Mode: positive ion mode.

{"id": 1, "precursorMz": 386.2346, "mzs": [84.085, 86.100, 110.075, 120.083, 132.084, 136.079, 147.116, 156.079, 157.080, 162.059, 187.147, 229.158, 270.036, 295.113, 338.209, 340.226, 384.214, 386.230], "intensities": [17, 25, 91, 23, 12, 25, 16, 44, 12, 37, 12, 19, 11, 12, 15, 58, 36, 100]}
No confident formula. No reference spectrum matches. Retention 177 s.

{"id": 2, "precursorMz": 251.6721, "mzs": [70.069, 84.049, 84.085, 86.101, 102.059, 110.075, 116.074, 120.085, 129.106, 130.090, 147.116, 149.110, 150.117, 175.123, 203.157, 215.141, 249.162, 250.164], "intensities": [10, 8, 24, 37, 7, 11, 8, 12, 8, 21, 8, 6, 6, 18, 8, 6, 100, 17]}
No confident formula. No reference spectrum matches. Retention 180 s.

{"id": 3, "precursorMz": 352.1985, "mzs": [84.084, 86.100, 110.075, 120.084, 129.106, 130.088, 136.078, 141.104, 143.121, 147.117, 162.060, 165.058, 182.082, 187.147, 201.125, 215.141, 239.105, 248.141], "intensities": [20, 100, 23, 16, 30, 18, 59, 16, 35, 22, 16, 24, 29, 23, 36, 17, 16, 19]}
Low-mass fragments fit 141.104 C7H13N2O+, 130.088 C6H12NO2+. No confident formula. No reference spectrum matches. Retention 181 s.

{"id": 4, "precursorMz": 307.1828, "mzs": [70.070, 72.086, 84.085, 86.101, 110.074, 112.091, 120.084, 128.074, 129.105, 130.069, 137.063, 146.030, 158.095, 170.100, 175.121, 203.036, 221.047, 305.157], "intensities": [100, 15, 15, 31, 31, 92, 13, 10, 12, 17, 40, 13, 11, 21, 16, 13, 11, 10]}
No confident formula. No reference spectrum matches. Retention 182 s.

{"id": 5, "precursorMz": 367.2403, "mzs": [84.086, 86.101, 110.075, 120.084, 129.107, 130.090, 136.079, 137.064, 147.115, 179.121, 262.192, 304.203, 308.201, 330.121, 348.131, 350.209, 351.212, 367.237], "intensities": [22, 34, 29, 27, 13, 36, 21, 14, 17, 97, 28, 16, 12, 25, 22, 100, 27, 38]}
No confident formula. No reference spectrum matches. Retention 185 s.

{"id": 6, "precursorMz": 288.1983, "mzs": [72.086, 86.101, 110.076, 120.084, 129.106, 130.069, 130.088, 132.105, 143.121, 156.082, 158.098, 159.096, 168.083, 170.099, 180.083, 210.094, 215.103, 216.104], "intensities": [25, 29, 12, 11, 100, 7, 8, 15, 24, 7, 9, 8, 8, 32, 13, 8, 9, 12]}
Low-mass fragments fit 158.098 C11H12N+, 156.082 C11H10N+, 130.088 C6H12NO2+. No confident formula. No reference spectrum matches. Retention 186 s.

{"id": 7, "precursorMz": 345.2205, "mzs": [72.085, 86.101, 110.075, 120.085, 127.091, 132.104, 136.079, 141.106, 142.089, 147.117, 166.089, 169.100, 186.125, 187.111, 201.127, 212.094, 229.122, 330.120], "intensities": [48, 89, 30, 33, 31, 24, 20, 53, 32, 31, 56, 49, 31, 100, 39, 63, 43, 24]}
Low-mass fragments fit 132.104 C6H14NO2+. No confident formula. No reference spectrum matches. Retention 188 s.

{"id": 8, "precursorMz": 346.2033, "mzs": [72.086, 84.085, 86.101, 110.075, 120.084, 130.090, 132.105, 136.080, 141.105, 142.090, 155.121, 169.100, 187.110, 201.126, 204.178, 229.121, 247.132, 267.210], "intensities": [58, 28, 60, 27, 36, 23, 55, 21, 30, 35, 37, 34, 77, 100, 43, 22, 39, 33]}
No confident formula. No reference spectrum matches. Retention 190 s.

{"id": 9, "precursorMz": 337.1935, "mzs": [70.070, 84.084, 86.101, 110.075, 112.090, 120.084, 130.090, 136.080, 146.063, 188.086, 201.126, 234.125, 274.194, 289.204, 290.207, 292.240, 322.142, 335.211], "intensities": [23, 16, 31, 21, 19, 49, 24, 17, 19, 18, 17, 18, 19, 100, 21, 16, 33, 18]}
Probably not a sample metabolite as such: calcium adduct ion, CaC18H33OS+. Retention 190 s.

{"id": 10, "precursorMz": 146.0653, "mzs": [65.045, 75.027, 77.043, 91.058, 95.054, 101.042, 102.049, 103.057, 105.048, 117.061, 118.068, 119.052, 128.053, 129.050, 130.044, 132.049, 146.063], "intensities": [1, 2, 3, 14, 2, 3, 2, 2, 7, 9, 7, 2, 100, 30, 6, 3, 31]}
Tentative composition C6H12NOS+. This scan alone may not settle the call. Retention 191 s.
Peaks:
91.058 = C4H11S+
118.068 = C5H12NS+
128.053 = C6H10NS+
146.063 = precursor

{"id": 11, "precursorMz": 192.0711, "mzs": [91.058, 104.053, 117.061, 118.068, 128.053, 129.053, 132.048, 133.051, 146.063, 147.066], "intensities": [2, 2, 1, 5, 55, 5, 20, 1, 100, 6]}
[M+H]+ of C7H13NO3S; best candidate, uncertain: N-acetyl-dl-methionine, CSCCC(NC(C)=O)C(=O)O. Retention 192 s.
Peaks:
118.068 = C5H12NS+
128.053 = C6H10NS+
132.048 = C5H10NOS+
146.063 = C6H12NOS+
Possible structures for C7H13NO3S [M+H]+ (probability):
N-acetyl-dl-methionine, CSCCC(NC(C)=O)C(=O)O 0.52
CC(=O)CNC(CCS)C(=O)O 0.05
other 0.43

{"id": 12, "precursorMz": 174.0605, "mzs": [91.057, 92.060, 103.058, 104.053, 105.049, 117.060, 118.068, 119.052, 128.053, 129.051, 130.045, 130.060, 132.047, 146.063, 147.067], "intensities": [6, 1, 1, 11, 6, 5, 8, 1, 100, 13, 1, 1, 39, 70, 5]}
Tentative composition C7H12NO2S+. Retention 193 s.
Peaks:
91.057 = C4H11S+
104.053 = C4H10NS+
118.068 = C5H12NS+
128.053 = C6H10NS+
132.047 = C5H10NOS+
146.063 = C6H12NOS+
Possible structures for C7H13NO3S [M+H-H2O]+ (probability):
N-acetyl-dl-methionine, CSCCC(NC(C)=O)C(=O)O 0.21
other 0.79

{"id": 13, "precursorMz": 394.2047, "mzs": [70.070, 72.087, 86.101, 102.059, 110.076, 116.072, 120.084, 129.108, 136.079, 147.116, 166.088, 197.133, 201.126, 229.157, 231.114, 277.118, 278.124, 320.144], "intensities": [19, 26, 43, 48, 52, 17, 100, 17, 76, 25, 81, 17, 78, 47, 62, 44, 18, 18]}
Low-mass fragments fit 116.072 C5H10NO2+. No confident formula. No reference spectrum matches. Retention 201 s.

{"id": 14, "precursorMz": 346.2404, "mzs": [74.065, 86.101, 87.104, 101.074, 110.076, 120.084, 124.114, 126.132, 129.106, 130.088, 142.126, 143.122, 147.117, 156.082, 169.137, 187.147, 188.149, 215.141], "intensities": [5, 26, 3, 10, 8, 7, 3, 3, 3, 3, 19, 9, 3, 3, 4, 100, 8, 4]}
Tentative composition C21H32NO3+. This scan alone may not settle the call. Retention 201 s.

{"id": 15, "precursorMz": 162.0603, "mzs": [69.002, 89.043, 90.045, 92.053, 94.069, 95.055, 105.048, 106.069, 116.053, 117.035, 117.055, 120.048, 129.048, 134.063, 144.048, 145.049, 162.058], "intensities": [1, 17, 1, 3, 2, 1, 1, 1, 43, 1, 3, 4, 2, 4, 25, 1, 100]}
Ion formula C6H12NO2S+; adduct and structure open. This scan alone may not settle the call. Retention 209 s.
Peaks:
89.043 = C4H9S+
92.053 = C3H10NS+
116.053 = C5H10NS+
120.048 = C4H10NOS+
134.063 = C5H12NOS+
144.048 = C6H10NOS+
162.058 = precursor

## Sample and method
Source: Mus musculus
Instrument: impact
Study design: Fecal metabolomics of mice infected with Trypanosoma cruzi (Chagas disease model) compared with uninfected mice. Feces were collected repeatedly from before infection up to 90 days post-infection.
Material: feces
Extract: 50% methanol
Treatment: uninfected control
Health: healthy
Infection phase: post
Method: LC-MS C18 positive ESI, maXis Impact
Latitude and longitude as deposited: 32.84 N, 117.26 W
Time: day 49 post-infection
MassIVE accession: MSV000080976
